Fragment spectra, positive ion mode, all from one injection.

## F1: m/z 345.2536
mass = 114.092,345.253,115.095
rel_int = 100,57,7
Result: Best ion formula, uncertain: C21H33N2O2+. Confidence 0.66. Elutes at 1.7 min.

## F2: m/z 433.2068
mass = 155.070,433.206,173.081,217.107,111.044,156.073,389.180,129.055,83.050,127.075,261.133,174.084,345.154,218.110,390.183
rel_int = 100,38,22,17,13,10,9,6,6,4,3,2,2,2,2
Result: Tentatively 1,4,7,14,17,20-hexaoxacyclohexacosane-8,13,21,26-tetrone, O=C1CCCCC(=O)OCCOCCOC(=O)CCCCC(=O)OCCOCCO1 (C20H32O10, [M+H]+). Class: Carboxylic acids and derivatives. Confidence 0.67. Elutes at 1.7 min.
Structure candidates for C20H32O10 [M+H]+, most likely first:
  1,4,7,14,17,20-hexaoxacyclohexacosane-8,13,21,26-tetrone, O=C1CCCCC(=O)OCCOCCOC(=O)CCCCC(=O)OCCOCCO1 67%
  other 33%

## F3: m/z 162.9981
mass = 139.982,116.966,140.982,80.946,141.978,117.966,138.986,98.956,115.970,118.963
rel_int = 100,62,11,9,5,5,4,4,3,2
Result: Reads as inorganic or metal-containing ion. Confidence 0.80. Elutes at 1.7 min.

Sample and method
Organism: Homo sapiens
MS platform: Q Exactive
Preparation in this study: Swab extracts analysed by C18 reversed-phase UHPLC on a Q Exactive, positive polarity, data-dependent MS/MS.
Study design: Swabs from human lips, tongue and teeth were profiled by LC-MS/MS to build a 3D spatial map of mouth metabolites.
Method: C18 RP-UHPLC, Q Exactive, positive mode
Material: mouth swab
Title: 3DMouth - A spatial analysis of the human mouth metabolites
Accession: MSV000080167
